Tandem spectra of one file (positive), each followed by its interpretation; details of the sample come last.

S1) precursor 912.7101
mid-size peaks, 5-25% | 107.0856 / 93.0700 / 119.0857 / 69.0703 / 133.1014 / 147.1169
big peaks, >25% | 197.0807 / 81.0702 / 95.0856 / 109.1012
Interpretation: Likely formula C59H90O6 ([M+NH4]+, ion C59H94NO6+). (p = 0.78). Observed at 425 s.
Fragment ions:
  m/z 197.0807 C10H13O4+
  m/z 147.1169 C11H15+
  m/z 119.0857 C9H11+
  m/z 109.1012 C8H13+
  m/z 107.0856 C8H11+
  m/z 95.0856 C7H11+
  m/z 93.0700 C7H9+
  m/z 81.0702 C6H9+
  m/z 69.0703 C5H9+

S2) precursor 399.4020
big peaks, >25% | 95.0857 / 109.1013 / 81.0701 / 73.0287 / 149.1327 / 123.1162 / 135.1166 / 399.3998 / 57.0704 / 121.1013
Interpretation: Fragments with one fitting formula: 149.1327 C11H17+, 135.1166 C10H15+, 123.1162 C9H15+, 109.1013 C8H13+, 95.0857 C7H11+, 81.0701 C6H9+, 73.0287 C3H5O2+, 57.0704 C4H9+. Observed at 428 s.

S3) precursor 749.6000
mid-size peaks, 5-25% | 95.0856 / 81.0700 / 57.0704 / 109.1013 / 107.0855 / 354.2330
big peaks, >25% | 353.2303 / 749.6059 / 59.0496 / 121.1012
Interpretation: Fragments with one fitting formula: 109.1013 C8H13+, 107.0855 C8H11+, 95.0856 C7H11+, 81.0700 C6H9+, 59.0496 C3H7O+, 57.0704 C4H9+. Observed at 431 s.

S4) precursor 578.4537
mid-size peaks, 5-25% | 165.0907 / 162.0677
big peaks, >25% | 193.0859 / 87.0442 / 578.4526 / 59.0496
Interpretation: Candidate ion formulas, none certain: C31H65NO6P+, score 0.60; C38H60NO3+, score 0.27. The first would be C31H64NO6P as [M+H]+. Assuming C31H65NO6P+: fragment formulas: 193.0859 C11H13O3+, 165.0907 C10H13O2+, 87.0442 C4H7O2+, 59.0496 C3H7O+. Observed at 431 s.

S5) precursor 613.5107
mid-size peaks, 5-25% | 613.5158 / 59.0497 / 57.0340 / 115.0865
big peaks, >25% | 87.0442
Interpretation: Fragments with one fitting formula: 115.0865 C5H11N2O+, 87.0442 C4H7O2+, 59.0497 C3H7O+, 57.0340 C3H5O+. Observed at 432 s.

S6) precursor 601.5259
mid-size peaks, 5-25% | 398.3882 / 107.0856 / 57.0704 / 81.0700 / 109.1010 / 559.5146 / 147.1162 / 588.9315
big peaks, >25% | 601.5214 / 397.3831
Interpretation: Mass differences fit C2H2O to 559.5146. Fragments with one fitting formula: 147.1162 C11H15+, 109.1010 C8H13+, 107.0856 C8H11+, 81.0700 C6H9+, 57.0704 C4H9+. Observed at 433 s.

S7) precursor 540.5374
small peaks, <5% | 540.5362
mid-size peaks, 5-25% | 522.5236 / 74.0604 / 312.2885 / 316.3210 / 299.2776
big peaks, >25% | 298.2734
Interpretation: Candidate ion formulas, none certain: C34H70NO3+, score 0.85. The first would be C34H69NO3 as [M+H]+. Assuming C34H70NO3+: peaks explained: 522.5236 C34H68NO2+, 316.3210 C19H42NO2+, 312.2885 C19H38NO2+, 298.2734 C18H36NO2+, 74.0604 C3H8NO+. Observed at 437 s.

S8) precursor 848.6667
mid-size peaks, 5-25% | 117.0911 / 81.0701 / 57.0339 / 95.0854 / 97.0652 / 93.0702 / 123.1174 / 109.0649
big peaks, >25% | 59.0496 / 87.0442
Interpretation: Fragments with one fitting formula: 123.1174 C9H15+, 97.0652 C6H9O+, 95.0854 C7H11+, 93.0702 C7H9+, 87.0442 C4H7O2+, 81.0701 C6H9+, 59.0496 C3H7O+, 57.0339 C3H5O+. Observed at 437 s.

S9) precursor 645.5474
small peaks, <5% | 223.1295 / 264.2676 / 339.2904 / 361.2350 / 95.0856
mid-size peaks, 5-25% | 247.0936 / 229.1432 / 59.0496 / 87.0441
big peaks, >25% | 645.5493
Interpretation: Fragments with one fitting formula: 95.0856 C7H11+, 87.0441 C4H7O2+, 59.0496 C3H7O+. Observed at 441 s.

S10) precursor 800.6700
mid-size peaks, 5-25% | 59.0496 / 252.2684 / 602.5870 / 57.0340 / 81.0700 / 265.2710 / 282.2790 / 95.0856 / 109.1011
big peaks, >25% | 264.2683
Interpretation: Fragments with one fitting formula: 109.1011 C8H13+, 95.0856 C7H11+, 81.0700 C6H9+, 59.0496 C3H7O+, 57.0340 C3H5O+. Observed at 443 s.

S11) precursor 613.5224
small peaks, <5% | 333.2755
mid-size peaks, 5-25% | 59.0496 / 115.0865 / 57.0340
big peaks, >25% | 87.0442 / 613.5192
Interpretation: Fragments with one fitting formula: 115.0865 C5H11N2O+, 87.0442 C4H7O2+, 59.0496 C3H7O+, 57.0340 C3H5O+. Observed at 443 s.

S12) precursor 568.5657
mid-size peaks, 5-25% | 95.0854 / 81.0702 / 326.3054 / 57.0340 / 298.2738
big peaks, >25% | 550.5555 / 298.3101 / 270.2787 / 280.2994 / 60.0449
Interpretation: A weak lead: Cer 36:0;O2, C36H73NO3, [M+H]+. A better scan would help confirm this. (p = 0.66). Observed at 452 s.
Fragment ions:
  m/z 550.5555 C36H72NO2+ (loss of H2O)
  m/z 326.3054 C20H40NO2+
  m/z 298.3101 C19H40NO+
  m/z 298.2738 C18H36NO2+
  m/z 280.2994 C19H38N+
  m/z 270.2787 C17H36NO+
  m/z 95.0854 C7H11+
  m/z 81.0702 C6H9+
  m/z 60.0449 C2H6NO+
  m/z 57.0340 C3H5O+

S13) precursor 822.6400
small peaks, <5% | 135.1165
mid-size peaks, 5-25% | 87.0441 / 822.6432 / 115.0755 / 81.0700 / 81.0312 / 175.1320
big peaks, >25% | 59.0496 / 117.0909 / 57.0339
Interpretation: Fragments with one fitting formula: 87.0441 C4H7O2+, 81.0700 C6H9+, 59.0496 C3H7O+, 57.0339 C3H5O+. Observed at 457 s.

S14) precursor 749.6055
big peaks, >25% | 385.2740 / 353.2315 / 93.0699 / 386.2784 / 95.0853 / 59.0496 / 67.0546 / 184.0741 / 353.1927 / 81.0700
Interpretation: Fragments with one fitting formula: 95.0853 C7H11+, 93.0699 C7H9+, 81.0700 C6H9+, 67.0546 C5H7+, 59.0496 C3H7O+. Observed at 459 s.

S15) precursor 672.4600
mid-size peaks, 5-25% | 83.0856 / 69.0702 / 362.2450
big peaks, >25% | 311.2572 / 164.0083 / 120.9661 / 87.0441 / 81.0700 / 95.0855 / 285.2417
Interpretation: Likely the lipid PE 29:0 (C34H68NO8P, [M+Na]+). This ion alone may not settle the call. (p = 0.76). Observed at 460 s.
Fragment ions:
  m/z 285.2417 C17H33O3+
  m/z 164.0083 C2H8NNaO4P+
  m/z 95.0855 C7H11+
  m/z 87.0441 C4H7O2+
  m/z 83.0856 C6H11+
  m/z 81.0700 C6H9+
  m/z 69.0702 C5H9+

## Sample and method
Organism or sample type: Homo sapiens
Instrument: Q Exactive
Material: anal region
Method: C18 positive ESI, Q Exactive
Extract: ethanol-water (9:1)
Clinical group: healthy
Data set: Amerindians UrbanizationGradient
